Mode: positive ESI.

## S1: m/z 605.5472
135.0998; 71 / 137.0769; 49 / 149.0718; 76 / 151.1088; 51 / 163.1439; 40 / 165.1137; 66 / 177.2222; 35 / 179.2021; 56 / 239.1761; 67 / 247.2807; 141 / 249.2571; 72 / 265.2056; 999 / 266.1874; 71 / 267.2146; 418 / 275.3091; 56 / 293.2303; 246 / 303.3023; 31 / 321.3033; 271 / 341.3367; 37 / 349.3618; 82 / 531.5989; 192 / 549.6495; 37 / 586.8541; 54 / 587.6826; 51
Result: Ion formula C39H73O4+; adduct and structure open. A better scan would help confirm this. RT 3562 s.

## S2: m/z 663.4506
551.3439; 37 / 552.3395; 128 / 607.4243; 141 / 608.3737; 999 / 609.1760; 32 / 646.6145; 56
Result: Ion formula C42H64O4P+; adduct and structure open. A better scan would help confirm this. Much of the strong signal is not assigned to this ion. RT 3564 s.

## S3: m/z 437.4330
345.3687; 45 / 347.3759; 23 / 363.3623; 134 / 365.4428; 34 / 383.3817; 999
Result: Ion formula probably C29H57O2+. This ion alone may not settle the call. Much of the strong signal is not assigned to this ion. RT 3565 s.

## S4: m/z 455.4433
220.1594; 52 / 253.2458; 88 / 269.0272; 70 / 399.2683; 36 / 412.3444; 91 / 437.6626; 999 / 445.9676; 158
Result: Ion formula probably C29H59O3+. A better scan would help confirm this. RT 3566 s.

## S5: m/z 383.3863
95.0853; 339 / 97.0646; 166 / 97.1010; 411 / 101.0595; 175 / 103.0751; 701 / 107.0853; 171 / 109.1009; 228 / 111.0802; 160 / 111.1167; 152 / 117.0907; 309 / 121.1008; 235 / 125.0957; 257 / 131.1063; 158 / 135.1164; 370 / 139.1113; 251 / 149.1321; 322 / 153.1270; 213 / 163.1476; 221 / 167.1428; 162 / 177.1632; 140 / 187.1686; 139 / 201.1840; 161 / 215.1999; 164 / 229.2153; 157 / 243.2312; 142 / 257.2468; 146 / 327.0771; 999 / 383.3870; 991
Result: Ion C25H51O2+, likely [M+H]+ of C25H50O2; structure open. Class: Fatty Acyls. (p = 0.87). RT 3566 s.
Fragment ions: 95.0853 C7H11+; 97.0646 C6H9O+; 97.1010 C7H13+; 101.0595 C5H9O2+; 103.0751 C5H11O2+; 107.0853 C8H11+; 109.1009 C8H13+; 111.0802 C7H11O+; 111.1167 C8H15+; 117.0907 C6H13O2+; 121.1008 C9H13+; 125.0957 C8H13O+; 131.1063 C7H15O2+; 135.1164 C10H15+; 139.1113 C9H15O+; 149.1321 C11H17+; 153.1270 C10H17O+; 163.1476 C12H19+; 167.1428 C11H19O+; 177.1632 C13H21+; 187.1686 C11H23O2+; 201.1840 C12H25O2+; 215.1999 C13H27O2+; 229.2153 C14H29O2+; 243.2312 C15H31O2+; 257.2468 C16H33O2+; 383.3870 C25H51O2+ precursor
Possible structures for C25H50O2 [M+H]+ (probability): Methyl tetracosanoate, CCCCCCCCCCCCCCCCCCCCCCCC(=O)OC, p=38%; something else, p=62%

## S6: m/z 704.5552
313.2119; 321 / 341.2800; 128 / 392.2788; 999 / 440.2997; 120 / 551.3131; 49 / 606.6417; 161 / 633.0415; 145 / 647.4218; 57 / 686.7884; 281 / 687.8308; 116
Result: Ion formula C39H79NO7P+; adduct and structure open. A better scan would help confirm this. RT 3569 s.

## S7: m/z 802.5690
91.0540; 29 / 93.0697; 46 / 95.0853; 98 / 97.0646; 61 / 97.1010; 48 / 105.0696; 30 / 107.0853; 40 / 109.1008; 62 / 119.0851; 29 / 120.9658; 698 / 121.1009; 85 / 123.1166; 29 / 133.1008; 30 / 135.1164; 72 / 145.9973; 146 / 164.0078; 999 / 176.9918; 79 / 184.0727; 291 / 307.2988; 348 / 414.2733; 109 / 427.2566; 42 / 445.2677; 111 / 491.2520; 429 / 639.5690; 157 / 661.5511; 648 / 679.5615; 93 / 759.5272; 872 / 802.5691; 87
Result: Ion formula probably C45H82NNaO7P+. Class: Glycerophospholipids. (p = 0.88). RT 3573 s.
Fragment ions: 93.0697 C7H9+; 95.0853 C7H11+; 97.0646 C6H9O+; 97.1010 C7H13+; 107.0853 C8H11+; 109.1008 C8H13+; 121.1009 C9H13+; 135.1164 C10H15+; 145.9973 C2H6NNaO3P+; 164.0078 C2H8NNaO4P+; 176.9918 C3H7NaO5P+; 307.2988 C21H39O+; 414.2733 C20H42NNaO4P+; 427.2566 C21H41NaO5P+; 445.2677 C21H43NaO6P+; 491.2520 C25H41NaO6P+; 661.5511 C43H74NaO3+; 759.5272 C43H77NaO7P+ (C2H5N lost); 802.5691 C45H82NNaO7P+ precursor

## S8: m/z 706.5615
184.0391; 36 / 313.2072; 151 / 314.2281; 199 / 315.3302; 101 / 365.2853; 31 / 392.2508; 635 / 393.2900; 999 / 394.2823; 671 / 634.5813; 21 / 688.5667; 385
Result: Ion formula probably C39H79NO7P+. The selected precursor is its M+2 isotope peak. RT 3576 s.

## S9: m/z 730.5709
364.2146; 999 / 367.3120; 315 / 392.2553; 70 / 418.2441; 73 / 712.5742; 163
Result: Ion formula probably C41H81NO7P+. (p = 0.70). RT 3578 s.
Fragment ions: 364.2146 C21H33O3P+•; 392.2553 C19H39NO5P+

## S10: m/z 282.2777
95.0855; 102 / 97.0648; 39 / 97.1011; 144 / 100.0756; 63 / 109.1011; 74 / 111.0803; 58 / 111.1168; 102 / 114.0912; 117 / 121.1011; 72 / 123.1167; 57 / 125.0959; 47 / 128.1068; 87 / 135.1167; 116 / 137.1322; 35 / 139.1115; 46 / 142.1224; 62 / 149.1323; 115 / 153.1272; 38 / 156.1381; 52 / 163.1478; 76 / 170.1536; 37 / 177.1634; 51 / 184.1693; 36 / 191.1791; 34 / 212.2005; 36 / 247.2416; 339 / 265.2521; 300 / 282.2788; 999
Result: A weak lead: FA 18:1 amide, C18H35NO, [M+H]+. (p = 0.53). RT 3578 s.
Fragment ions: 95.0855 C7H11+; 97.0648 C6H9O+; 97.1011 C7H13+; 100.0756 C5H10NO+; 109.1011 C8H13+; 111.0803 C7H11O+; 111.1168 C8H15+; 114.0912 C6H12NO+; 121.1011 C9H13+; 123.1167 C9H15+; 125.0959 C8H13O+; 128.1068 C7H14NO+; 135.1167 C10H15+; 137.1322 C10H17+; 139.1115 C9H15O+; 142.1224 C8H16NO+; 149.1323 C11H17+; 153.1272 C10H17O+; 156.1381 C9H18NO+; 170.1536 C10H20NO+; 184.1693 C11H22NO+ (C7H14 lost); 212.2005 C13H26NO+ (C5H10 lost); 247.2416 C18H31+ (H2O + NH3 lost); 265.2521 C18H33O+ (NH3 lost); 282.2788 C18H36NO+ precursor

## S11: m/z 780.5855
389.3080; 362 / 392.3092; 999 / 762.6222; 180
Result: Ion formula probably C45H83NO7P+. RT 3582 s.

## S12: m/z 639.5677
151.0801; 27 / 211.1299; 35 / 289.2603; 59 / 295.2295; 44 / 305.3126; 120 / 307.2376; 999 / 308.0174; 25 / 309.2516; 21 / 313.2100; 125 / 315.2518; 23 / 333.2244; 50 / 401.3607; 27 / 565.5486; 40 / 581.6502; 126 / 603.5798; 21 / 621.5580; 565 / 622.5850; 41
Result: Ion formula probably C43H75O3+. A better scan would help confirm this. Much of the strong signal is not assigned to this ion. RT 3583 s.

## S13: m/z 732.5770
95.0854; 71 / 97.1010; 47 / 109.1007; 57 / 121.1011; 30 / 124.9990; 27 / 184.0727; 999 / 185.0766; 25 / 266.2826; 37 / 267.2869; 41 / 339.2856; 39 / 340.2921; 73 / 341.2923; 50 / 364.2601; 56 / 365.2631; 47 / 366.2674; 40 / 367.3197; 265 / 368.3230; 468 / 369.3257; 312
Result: Fragments with one fitting formula: 109.1007 C8H13+, 95.0854 C7H11+. RT 3584 s.

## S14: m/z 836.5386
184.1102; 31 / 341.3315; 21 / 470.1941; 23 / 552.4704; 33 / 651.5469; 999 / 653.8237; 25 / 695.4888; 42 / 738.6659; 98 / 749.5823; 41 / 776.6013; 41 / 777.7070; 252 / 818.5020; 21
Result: Ion formula C46H79NO10P+; adduct and structure open. A better scan would help confirm this. (p = 0.98). RT 3586 s.
Fragment ions: 651.5469 C40H76O4P+; 695.4888 C43H67O7+

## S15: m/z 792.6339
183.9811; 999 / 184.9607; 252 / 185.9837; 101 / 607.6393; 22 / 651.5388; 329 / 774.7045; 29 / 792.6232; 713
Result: Ion formula probably C44H89NO8P+. The selected precursor is its M+2 isotope peak. RT 3587 s.

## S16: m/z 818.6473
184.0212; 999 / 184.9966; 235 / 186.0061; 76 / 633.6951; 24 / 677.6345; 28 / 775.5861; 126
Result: A weak lead: HexCer 41:2;O2, C47H89NO8, [M+Na]+. This ion alone may not settle the call. (p = 0.69). RT 3588 s.
Fragment ions: 184.0212 C5H7NNaO5+

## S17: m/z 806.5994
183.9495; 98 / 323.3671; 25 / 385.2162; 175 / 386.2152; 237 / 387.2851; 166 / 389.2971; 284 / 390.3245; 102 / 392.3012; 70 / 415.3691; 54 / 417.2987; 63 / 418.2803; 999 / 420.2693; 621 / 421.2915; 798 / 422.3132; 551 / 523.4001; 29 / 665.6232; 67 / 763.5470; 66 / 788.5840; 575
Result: Ion formula probably C47H85NO7P+. A better scan would help confirm this. RT 3588 s.

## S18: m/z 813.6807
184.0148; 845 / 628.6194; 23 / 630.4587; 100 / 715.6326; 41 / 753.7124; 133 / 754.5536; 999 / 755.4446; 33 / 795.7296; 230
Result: Ion formula probably C47H94N2O6P+. A better scan would help confirm this. Much of the strong signal is not assigned to this ion. RT 3590 s.

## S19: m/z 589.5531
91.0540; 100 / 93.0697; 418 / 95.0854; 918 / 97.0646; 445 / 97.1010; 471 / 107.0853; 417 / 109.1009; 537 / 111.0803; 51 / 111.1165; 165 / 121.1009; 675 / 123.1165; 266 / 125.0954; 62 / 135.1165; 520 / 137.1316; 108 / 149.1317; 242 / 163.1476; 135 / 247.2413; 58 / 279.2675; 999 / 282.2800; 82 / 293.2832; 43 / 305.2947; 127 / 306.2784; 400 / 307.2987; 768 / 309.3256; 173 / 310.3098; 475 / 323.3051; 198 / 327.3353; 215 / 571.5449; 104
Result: Ion formula probably C39H73O3+. (p = 0.59). RT 3591 s.
Fragment ions: 91.0540 C7H7+; 93.0697 C7H9+; 95.0854 C7H11+; 97.0646 C6H9O+; 97.1010 C7H13+; 107.0853 C8H11+; 109.1009 C8H13+; 111.0803 C7H11O+; 111.1165 C8H15+; 121.1009 C9H13+; 123.1165 C9H15+; 125.0954 C8H13O+; 135.1165 C10H15+; 137.1316 C10H17+; 149.1317 C11H17+; 163.1476 C12H19+; 247.2413 C18H31+; 279.2675 C19H35O+; 293.2832 C20H37O+; 307.2987 C21H39O+; 571.5449 C39H71O2+ (H2O lost)

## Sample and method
Species: Mus musculus
Mass spectrometer: LTQ Orbitrap Velos
Preparation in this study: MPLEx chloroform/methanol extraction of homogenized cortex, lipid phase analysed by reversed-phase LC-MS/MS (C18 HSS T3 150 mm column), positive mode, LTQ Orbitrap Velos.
Sample: method: LC-MS/MS lipidomics, positive mode, C18 150 mm; extract: MPLEx chloroform/methanol, lipid phase; treatment: wild-type West Nile virus; time: 4 days; strain: C57BL/6J; material: brain cortex
Project: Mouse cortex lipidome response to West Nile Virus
Tags: omics, lipidomics, WNV
MassIVE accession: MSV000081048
